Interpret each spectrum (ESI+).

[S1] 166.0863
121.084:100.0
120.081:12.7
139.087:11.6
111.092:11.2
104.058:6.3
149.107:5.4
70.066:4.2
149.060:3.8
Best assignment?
Ion C9H12NO2+, likely [M+H]+ of C9H11NO2; structure open. Much of the strong signal is not assigned to this ion. Eluted at 253 s.

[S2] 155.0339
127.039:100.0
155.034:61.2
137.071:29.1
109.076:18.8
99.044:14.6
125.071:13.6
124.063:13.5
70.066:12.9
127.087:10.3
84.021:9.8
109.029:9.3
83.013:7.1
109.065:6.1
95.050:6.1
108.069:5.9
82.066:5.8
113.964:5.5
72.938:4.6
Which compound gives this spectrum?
Losses from the precursor: CO to 127.039. Small ions: 127.039 C6H7O3+, 109.029 C6H5O2+, 99.044 C5H7O2+, 95.050 C6H7O+, 83.013 C4H3O2+. Eluted at 253 s.

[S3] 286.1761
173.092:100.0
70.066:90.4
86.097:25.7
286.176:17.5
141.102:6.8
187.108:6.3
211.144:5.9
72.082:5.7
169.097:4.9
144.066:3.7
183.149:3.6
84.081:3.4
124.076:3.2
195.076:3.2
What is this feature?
[M+H]+ of C13H23N3O4; a weak lead is Ile-Pro-Gly, CCC(C)C(N)C(=O)N1CCCC1C(=O)NCC(=O)O or something close to it. Class: Carboxylic acids and derivatives. Estimated probability 0.51. Eluted at 265 s.
Annotated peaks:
- 70.066 = C4H8N+
- 72.082 = C4H10N+
- 86.097 = C5H12N+
- 141.102 = C7H13N2O+
- 169.097 = C8H13N2O2+
- 173.092 = C7H13N2O3+
- 187.108 = C8H15N2O3+
- 211.144 = C11H19N2O2+
- 286.176 = precursor
Chance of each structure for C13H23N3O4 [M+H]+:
- 0.30 Leu-Pro-Gly, CC(C)CC(N)C(=O)N1CCCC1C(=O)NCC(=O)O
- 0.10 Ile-Pro-Gly, CCC(C)C(N)C(=O)N1CCCC1C(=O)NCC(=O)O
- 0.60 not listed

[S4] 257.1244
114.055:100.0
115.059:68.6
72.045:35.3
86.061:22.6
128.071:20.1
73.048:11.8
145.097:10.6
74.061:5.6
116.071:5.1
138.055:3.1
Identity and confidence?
Tentative composition C10H17N4O4+. Estimated probability 0.51. Eluted at 233 s.
Annotated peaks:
- 72.045 = C3H6NO+
- 74.061 = C3H8NO+
- 86.061 = C4H8NO+
- 114.055 = C5H8NO2+
- 116.071 = C5H10NO2+
- 128.071 = C6H10NO2+
- 145.097 = C6H13N2O2+

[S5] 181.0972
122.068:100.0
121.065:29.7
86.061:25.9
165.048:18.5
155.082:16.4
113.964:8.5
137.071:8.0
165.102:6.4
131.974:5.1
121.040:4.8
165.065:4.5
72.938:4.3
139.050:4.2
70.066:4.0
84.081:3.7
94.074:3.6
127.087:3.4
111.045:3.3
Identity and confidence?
The ion is C9H13N2O2+. This scan alone may not settle the call. Much of the strong signal is not assigned to this ion. Eluted at 257 s.

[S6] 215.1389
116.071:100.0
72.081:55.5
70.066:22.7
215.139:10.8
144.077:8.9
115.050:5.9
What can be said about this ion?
Likely Valylproline, CC(C)C(N)C(=O)N1CCCC1C(=O)O or a close isomer (C10H18N2O3, [M+H]+). Class: Carboxylic acids and derivatives. Estimated probability 0.76. Eluted at 240 s.
Annotated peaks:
- 70.066 = C4H8N+
- 72.081 = C4H10N+
- 115.050 = C4H7N2O2+
- 116.071 = C5H10NO2+
- 215.139 = precursor
Chance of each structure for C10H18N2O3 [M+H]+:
- 0.76 Valylproline, CC(C)C(N)C(=O)N1CCCC1C(=O)O
- 0.24 not listed

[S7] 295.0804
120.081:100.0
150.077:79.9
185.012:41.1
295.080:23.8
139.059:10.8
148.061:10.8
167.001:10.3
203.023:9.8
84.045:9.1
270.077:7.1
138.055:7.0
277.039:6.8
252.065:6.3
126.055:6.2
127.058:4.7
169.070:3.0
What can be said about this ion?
Small ions: 150.077 C6H8N5+, 148.061 C5H10NO4+, 138.055 C7H8NO2+, 126.055 C6H8NO2+, 120.081 C8H10N+, 84.045 C4H6NO+. Possible markers: 120.081 (phenylalanine immonium). Eluted at 248 s.

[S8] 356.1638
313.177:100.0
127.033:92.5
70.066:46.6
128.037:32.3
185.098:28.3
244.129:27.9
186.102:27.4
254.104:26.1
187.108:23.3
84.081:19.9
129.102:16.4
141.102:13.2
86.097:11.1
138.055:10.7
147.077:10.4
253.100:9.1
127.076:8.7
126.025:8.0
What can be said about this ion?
Small ions: 147.077 C5H11N2O3+, 141.102 C7H13N2O+, 138.055 C7H8NO2+, 129.102 C6H13N2O+, 127.076 C7H11O2+, 86.097 C5H12N+. Eluted at 264 s.

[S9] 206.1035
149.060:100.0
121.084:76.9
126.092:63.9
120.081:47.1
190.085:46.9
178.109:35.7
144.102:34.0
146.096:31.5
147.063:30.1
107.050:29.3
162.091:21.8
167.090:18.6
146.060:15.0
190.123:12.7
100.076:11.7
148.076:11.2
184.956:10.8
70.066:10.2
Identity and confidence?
Losses from the precursor: CO to 178.109. Small ions: 148.076 C9H10NO+, 146.096 C10H12N+, 144.102 C7H14NO2+, 126.092 C7H12NO+, 100.076 C5H10NO+, 70.066 C4H8N+. Eluted at 237 s.

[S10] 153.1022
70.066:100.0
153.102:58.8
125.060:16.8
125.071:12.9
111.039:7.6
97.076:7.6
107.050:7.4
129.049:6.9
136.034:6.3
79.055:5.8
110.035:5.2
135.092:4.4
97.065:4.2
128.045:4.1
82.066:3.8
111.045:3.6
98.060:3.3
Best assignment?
Ion C8H13N2O+, likely [M+H]+ of C8H12N2O; structure open. Estimated probability 0.84. Eluted at 256 s.
Annotated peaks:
- 70.066 = C4H8N+
- 79.055 = C6H7+
- 97.065 = C6H9O+
- 97.076 = C5H9N2+
- 107.050 = C7H7O+
- 125.071 = C6H9N2O+
- 135.092 = C8H11N2+
- 153.102 = precursor
Chance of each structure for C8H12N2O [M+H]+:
- 0.37 N-prop-2-ynylpyrrolidine-2-carboxamide, C#CCNC(=O)C1CCCN1
- 0.63 not listed

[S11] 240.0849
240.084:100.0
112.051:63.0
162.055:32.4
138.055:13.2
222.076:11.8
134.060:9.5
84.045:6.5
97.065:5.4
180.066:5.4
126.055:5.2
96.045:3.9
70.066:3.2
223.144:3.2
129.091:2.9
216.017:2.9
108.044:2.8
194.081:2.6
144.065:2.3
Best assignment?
Losses from the precursor: H2O to 222.076. Small ions: 138.055 C7H8NO2+, 126.055 C6H8NO2+, 112.051 C4H6N3O+, 97.065 C6H9O+, 96.045 C5H6NO+, 84.045 C4H6NO+, 70.066 C4H8N+. Eluted at 251 s.

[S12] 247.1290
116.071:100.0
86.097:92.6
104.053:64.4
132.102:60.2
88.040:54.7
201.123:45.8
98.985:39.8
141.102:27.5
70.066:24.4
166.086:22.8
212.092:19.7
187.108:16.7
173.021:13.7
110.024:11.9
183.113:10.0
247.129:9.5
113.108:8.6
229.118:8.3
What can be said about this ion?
[M+H]+ of C10H18N2O5; a weak lead is Asp-Ile, CCC(C)C(NC(=O)C(N)CC(=O)O)C(=O)O or something close to it. Class: Carboxylic acids and derivatives. Estimated probability 0.62. Eluted at 275 s.
Annotated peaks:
- 70.066 = C4H8N+
- 86.097 = C5H12N+
- 88.040 = C3H6NO2+
- 110.024 = C5H4NO2+
- 113.108 = C6H13N2+
- 116.071 = C5H10NO2+
- 132.102 = C6H14NO2+
- 141.102 = C7H13N2O+
- 166.086 = C9H12NO2+
- 183.113 = C9H15N2O2+
- 187.108 = C8H15N2O3+
- 201.123 = C9H17N2O3+
- 212.092 = C10H14NO4+
- 229.118 = C10H17N2O4+
- 247.129 = precursor
Chance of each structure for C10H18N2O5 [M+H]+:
- 0.62 Asp-Ile, CCC(C)C(NC(=O)C(N)CC(=O)O)C(=O)O
- 0.11 aspartylleucine, CC(C)CC(NC(=O)C(N)CC(=O)O)C(=O)O
- 0.27 not listed

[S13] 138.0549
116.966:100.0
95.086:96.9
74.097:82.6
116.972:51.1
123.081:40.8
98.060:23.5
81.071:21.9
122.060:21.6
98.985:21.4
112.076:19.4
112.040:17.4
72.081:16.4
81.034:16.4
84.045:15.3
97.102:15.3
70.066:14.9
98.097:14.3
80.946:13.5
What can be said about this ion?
Tentative composition C7H8NO2+. Possibly formed in the source. Much of the strong signal is not assigned to this ion. Eluted at 256 s.

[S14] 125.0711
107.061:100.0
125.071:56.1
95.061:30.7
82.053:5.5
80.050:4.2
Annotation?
[M+H]+ of C6H8N2O; best candidate, uncertain: 2-pyrazin-2-ylethanol, OCCc1cnccn1. Estimated probability 0.63. Eluted at 264 s.
Annotated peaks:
- 80.050 = C5H6N+
- 95.061 = C5H7N2+
- 107.061 = C6H7N2+
- 125.071 = precursor
Chance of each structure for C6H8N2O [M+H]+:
- 0.63 2-pyrazin-2-ylethanol, OCCc1cnccn1
- 0.08 3-(1H-imidazol-5-yl)prop-1-en-1-ol, OC=CCc1cnc[nH]1
- 0.29 not listed

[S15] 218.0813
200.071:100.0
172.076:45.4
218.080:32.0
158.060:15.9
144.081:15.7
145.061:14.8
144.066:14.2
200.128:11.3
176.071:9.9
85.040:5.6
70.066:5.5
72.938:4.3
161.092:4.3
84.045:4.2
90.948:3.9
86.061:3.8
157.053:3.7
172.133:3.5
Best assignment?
Ion C12H12NO3+, likely [M+H]+ of C12H11NO3; structure open. Estimated probability 0.84. Eluted at 248 s.
Annotated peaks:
- 70.066 = C4H8N+
- 84.045 = C4H6NO+
- 144.081 = C10H10N+
- 158.060 = C10H8NO+
- 172.076 = C11H10NO+
- 176.071 = C10H10NO2+
- 200.071 = C12H10NO2+
- 218.080 = precursor

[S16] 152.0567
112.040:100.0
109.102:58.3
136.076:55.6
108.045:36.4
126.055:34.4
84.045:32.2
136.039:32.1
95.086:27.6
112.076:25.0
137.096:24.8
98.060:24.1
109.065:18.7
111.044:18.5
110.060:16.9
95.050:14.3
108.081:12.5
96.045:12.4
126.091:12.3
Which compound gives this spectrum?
The ion is C5H6N5O+. This scan alone may not settle the call. Much of the strong signal is not assigned to this ion. Eluted at 239 s.

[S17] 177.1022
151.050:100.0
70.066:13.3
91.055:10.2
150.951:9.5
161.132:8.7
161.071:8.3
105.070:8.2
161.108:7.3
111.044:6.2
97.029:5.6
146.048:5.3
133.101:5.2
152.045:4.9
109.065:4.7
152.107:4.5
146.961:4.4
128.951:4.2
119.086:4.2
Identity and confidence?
Tentative composition C10H13N2O+. Much of the strong signal is not assigned to this ion. Eluted at 250 s.

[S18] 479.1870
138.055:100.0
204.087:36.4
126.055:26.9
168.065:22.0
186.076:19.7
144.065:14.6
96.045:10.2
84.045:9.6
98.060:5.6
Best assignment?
Likely (NAG)(NAM)-None, CC(=O)NC1C(OC2C(CO)OC(O)C(NC(C)=O)C2OC(C)C(=O)O)OC(CO)C(O)C1O or a close isomer (C19H32N2O13, [M+H-H2O]+). Class: Organooxygen compounds. Estimated probability 0.82. Eluted at 239 s.
Annotated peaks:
- 84.045 = C4H6NO+
- 96.045 = C5H6NO+
- 98.060 = C5H8NO+
- 126.055 = C6H8NO2+
- 138.055 = C7H8NO2+
- 144.065 = C6H10NO3+
- 168.065 = C8H10NO3+
- 186.076 = C8H12NO4+
- 204.087 = C8H14NO5+
Chance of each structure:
- 0.35 (NAG)(NAM)-None, CC(=O)NC1C(OC2C(CO)OC(O)C(NC(C)=O)C2OC(C)C(=O)O)OC(CO)C(O)C1O as [M+H-H2O]+
- 0.07 (NAG)(anNAM)-None, CC(=O)NC1C(OC2C3COC(O3)C(NC(C)=O)C2OC(C)C(=O)O)OC(CO)C(O)C1O as [M+H]+
- 0.07 beta-MurNAc-(1->4)-GlcpNAc, CC(=O)NC1C(O)OC(CO)C(OC2OC(CO)C(O)C(OC(C)C(=O)O)C2NC(C)=O)C1O as [M+H-H2O]+
- 0.03 CC(=O)NC1C(OC(=O)C(C)OC2C(O)C(CO)OC(O)C2NC(C)=O)OC(CO)C(O)C1O as [M+H-H2O]+
- 0.48 not listed

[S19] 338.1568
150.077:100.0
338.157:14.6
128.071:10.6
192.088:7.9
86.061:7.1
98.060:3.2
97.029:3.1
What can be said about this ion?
Ion C13H20N7O4+, likely [M+H]+ of C13H19N7O4; structure open. Class: Purine nucleosides. Estimated probability 0.82. Eluted at 235 s.
Annotated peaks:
- 86.061 = C4H8NO+
- 128.071 = C6H10NO2+
- 150.077 = C6H8N5+
- 192.088 = C8H10N5O+
- 338.157 = precursor

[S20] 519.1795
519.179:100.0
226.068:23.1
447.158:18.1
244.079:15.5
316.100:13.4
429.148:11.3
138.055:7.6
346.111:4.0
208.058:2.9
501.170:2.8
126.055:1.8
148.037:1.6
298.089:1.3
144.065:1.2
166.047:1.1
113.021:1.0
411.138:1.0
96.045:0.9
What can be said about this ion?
Likely (NAG)(NAM)-None, CC(=O)NC1C(OC2C(CO)OC(O)C(NC(C)=O)C2OC(C)C(=O)O)OC(CO)C(O)C1O (C19H32N2O13, [M+Na]+). Class: Organooxygen compounds. Estimated probability 0.75. Eluted at 241 s.
Annotated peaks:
- 113.021 = C3H6NaO3+
- 126.055 = C6H8NO2+
- 138.055 = C7H8NO2+
- 144.065 = C6H10NO3+
- 148.037 = C6H7NNaO2+
- 166.047 = C6H9NNaO3+
- 208.058 = C8H11NNaO4+
- 226.068 = C8H13NNaO5+
- 244.079 = C8H15NNaO6+
- 316.100 = C11H19NNaO8+
- 346.111 = C12H21NNaO9+
- 411.138 = C16H24N2NaO9+
- 429.148 = C16H26N2NaO10+
- 447.158 = C16H28N2NaO11+
- 501.170 = C19H30N2NaO12+
- 519.179 = precursor
Chance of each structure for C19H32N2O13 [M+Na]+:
- 0.75 (NAG)(NAM)-None, CC(=O)NC1C(OC2C(CO)OC(O)C(NC(C)=O)C2OC(C)C(=O)O)OC(CO)C(O)C1O
- 0.10 CC(=O)NC(C=O)C(OC(C)C(=O)O)C(OC1OC(CO)C(O)C(O)C1NC(C)=O)C(O)CO
- 0.03 beta-MurNAc-(1->4)-GlcpNAc, CC(=O)NC1C(O)OC(CO)C(OC2OC(CO)C(O)C(OC(C)C(=O)O)C2NC(C)=O)C1O
- 0.12 not listed

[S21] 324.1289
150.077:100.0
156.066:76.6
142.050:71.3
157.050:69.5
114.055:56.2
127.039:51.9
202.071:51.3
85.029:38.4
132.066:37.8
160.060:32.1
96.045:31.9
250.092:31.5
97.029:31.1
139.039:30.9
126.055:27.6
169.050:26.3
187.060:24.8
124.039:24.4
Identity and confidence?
Tentative composition C12H22NO9+. Estimated probability 0.81. Eluted at 251 s.
Annotated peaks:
- 85.029 = C4H5O2+
- 96.045 = C5H6NO+
- 97.029 = C5H5O2+
- 114.055 = C5H8NO2+
- 124.039 = C6H6NO2+
- 126.055 = C6H8NO2+
- 127.039 = C6H7O3+
- 132.066 = C5H10NO3+
- 139.039 = C7H7O3+
- 142.050 = C6H8NO3+
- 156.066 = C7H10NO3+
- 157.050 = C7H9O4+
- 160.060 = C6H10NO4+
- 169.050 = C8H9O4+
- 187.060 = C8H11O5+
- 202.071 = C8H12NO5+
- 250.092 = C9H16NO7+

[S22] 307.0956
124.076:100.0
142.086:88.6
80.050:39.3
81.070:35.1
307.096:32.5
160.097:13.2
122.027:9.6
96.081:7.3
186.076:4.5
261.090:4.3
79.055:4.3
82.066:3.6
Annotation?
Ion C11H19N2O6S+, likely [M+H]+ of C11H18N2O6S; structure open. Class: Carboxylic acids and derivatives. Estimated probability 0.87. Eluted at 237 s.
Annotated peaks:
- 79.055 = C6H7+
- 80.050 = C5H6N+
- 81.070 = C6H9+
- 96.081 = C6H10N+
- 122.027 = C3H8NO2S+
- 124.076 = C7H10NO+
- 142.086 = C7H12NO2+
- 160.097 = C7H14NO3+
- 186.076 = C8H12NO4+
- 261.090 = C10H17N2O4S+
- 307.096 = precursor

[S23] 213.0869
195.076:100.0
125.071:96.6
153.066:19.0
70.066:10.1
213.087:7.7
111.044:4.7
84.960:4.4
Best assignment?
[M+H]+ of C9H12N2O4; a weak lead is O=C(O)CC1NC(=O)C2CCCN2C1=O or something close to it. Class: Carboxylic acids and derivatives. Estimated probability 0.57. Eluted at 252 s.
Annotated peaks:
- 70.066 = C4H8N+
- 111.044 = C6H7O2+
- 125.071 = C6H9N2O+
- 153.066 = C7H9N2O2+
- 195.076 = C9H11N2O3+
- 213.087 = precursor
Chance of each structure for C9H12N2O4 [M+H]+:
- 0.57 O=C(O)CC1NC(=O)C2CCCN2C1=O
- 0.43 not listed

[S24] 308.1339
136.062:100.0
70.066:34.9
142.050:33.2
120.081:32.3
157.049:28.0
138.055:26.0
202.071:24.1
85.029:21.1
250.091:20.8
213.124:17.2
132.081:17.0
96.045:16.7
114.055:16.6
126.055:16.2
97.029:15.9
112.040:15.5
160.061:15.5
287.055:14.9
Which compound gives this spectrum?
Ion C12H22NO8+, likely [M+H]+ of C12H21NO8; structure open. Class: Organooxygen compounds. This scan alone may not settle the call. Estimated probability 0.93. Eluted at 267 s.
Annotated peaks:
- 70.066 = C4H8N+
- 85.029 = C4H5O2+
- 96.045 = C5H6NO+
- 97.029 = C5H5O2+
- 112.040 = C5H6NO2+
- 114.055 = C5H8NO2+
- 120.081 = C8H10N+
- 126.055 = C6H8NO2+
- 132.081 = C9H10N+
- 138.055 = C7H8NO2+
- 142.050 = C6H8NO3+
- 157.049 = C7H9O4+
- 160.061 = C6H10NO4+
- 202.071 = C8H12NO5+
Chance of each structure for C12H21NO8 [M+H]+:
- 0.43 COC1OC(CO)C(O)C(OC(C)C(=O)O)C1NC(C)=O
- 0.57 not listed

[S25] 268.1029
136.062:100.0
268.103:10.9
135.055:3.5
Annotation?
Losses from the precursor: C5H8O4 to 136.062. Small ions: 136.062 C5H6N5+. Possible markers: 136.062 (protonated adenine). Eluted at 234 s.

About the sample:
Organism or sample type: Streptomyces sp. 11-1-2
Instrument: Q Exactive
Strain: 11-1-2
Medium: yeast extract-malt extract-starch agar
Time: 14 days
Material: agar culture ethyl acetate extract
Genotype: wild type
Data set: Metabolomics of plant pathogen Streptomyces sp. 11-1-2
Repository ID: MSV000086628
